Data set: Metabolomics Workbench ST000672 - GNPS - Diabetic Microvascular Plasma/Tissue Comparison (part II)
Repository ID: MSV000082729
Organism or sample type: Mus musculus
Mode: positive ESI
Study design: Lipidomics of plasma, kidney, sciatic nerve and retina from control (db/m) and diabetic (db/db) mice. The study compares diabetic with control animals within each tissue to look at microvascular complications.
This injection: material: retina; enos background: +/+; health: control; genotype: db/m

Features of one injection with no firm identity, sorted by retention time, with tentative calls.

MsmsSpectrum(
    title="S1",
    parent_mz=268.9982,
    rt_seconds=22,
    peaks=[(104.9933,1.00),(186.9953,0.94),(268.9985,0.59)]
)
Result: Probably not a sample metabolite as such: salt cluster ion, C6H9O6Na4+. Estimated probability 0.97.

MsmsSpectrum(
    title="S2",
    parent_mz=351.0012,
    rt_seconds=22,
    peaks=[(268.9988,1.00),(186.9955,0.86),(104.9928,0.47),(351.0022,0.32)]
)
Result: Probably not a sample metabolite as such: salt cluster ion, C8H12O8Na5+. Estimated probability 0.88.

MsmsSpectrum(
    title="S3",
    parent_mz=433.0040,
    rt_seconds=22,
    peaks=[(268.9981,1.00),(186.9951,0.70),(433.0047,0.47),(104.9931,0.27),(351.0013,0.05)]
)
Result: Probably not a sample metabolite as such: salt cluster ion, C10H15O10Na6+. Estimated probability 0.83.

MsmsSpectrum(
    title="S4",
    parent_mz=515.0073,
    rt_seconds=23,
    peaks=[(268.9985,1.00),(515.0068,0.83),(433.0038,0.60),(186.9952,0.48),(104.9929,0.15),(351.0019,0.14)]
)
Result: Probably not a sample metabolite as such: salt cluster ion, C12H18O12Na7+. Estimated probability 0.92.

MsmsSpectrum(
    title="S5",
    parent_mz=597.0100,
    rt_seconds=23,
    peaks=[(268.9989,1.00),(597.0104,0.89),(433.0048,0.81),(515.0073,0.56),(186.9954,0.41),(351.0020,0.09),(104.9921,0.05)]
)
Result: Probably not a sample metabolite as such: salt cluster ion, C14H21O14Na8+. Estimated probability 0.87.

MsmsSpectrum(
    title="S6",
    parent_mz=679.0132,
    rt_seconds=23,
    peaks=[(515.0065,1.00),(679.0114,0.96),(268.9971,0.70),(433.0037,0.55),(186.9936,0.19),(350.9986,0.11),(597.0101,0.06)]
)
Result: Probably not a sample metabolite as such: salt cluster ion, C16H24O16Na9+. Estimated probability 0.87.

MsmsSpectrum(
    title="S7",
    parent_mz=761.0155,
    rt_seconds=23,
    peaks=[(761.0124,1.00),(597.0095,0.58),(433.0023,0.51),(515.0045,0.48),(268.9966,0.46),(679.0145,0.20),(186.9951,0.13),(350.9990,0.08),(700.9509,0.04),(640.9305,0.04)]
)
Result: Probably not a sample metabolite as such: salt cluster ion, C18H27O18Na10+. Estimated probability 0.86.

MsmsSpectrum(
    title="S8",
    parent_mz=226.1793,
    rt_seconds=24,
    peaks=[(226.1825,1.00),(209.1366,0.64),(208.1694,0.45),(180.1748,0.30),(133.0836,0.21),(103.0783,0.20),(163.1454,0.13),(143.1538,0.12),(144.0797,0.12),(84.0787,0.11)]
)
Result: Losses from the precursor: H2O to 208.1694, CH2O2 to 180.1748. Formula: undetermined. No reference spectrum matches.

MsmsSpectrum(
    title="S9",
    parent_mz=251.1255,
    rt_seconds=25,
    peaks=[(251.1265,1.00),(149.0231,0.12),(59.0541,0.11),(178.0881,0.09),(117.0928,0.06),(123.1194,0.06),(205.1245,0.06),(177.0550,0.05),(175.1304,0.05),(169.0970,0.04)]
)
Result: Best ion formula, uncertain: C12H20NaO4+. This scan alone may not settle the call.

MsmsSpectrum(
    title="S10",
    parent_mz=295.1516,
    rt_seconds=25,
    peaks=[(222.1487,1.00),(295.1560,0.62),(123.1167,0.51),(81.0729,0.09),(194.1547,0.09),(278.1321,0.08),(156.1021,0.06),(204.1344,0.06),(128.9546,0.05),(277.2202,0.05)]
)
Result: Small ions: 123.1167 C9H15+. Formula: undetermined. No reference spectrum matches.

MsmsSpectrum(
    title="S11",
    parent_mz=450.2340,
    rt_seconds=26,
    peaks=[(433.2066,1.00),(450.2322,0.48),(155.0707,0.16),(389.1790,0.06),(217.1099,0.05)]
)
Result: [M+NH4]+ of C20H32O10, probably 1,4,7,14,17,20-hexaoxacyclohexacosane-8,13,21,26-tetrone, O=C1CCCCC(=O)OCCOCCOC(=O)CCCCC(=O)OCCOCCO1. Likely class: Carboxylic acids and derivatives. Estimated probability 0.74.
Assigned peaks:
450.2322 = C20H36NO10+ precursor
433.2066 = C20H33O10+
389.1790 = C18H29O9+
155.0707 = C8H11O3+
Possible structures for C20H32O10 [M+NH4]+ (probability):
1,4,7,14,17,20-hexaoxacyclohexacosane-8,13,21,26-tetrone, O=C1CCCCC(=O)OCCOCCOC(=O)CCCCC(=O)OCCOCCO1 (0.74)
none of these (0.26)

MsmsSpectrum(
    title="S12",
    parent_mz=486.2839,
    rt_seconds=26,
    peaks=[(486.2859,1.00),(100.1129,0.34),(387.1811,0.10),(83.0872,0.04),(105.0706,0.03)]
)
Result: Small ions: 105.0706 C8H9+, 100.1129 C6H14N+. Candidate ion formulas, none certain: C28H40NO6+, score 0.31; C21H45NO9P+, score 0.13. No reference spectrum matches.

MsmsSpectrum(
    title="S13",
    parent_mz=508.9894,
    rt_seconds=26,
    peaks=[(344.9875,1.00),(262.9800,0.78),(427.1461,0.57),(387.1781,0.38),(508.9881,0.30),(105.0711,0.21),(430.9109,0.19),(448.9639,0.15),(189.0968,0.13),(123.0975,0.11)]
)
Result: Likely inorganic or metal-containing ion. This scan alone may not settle the call. Estimated probability 0.56.

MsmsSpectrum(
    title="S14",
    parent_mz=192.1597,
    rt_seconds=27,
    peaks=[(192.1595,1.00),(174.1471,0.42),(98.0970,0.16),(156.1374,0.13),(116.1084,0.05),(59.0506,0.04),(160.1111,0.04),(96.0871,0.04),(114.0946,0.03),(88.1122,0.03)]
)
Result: Small ions: 88.1122 C5H14N+. Formula: undetermined. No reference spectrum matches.

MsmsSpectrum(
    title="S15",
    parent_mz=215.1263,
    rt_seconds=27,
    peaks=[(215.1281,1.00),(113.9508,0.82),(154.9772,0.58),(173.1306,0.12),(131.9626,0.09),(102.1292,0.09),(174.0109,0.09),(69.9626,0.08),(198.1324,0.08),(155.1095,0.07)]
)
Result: Best ion formula, uncertain: C11H19O4+. This spectrum alone may not be enough to confirm it. Much of the strong signal is not assigned to this ion.
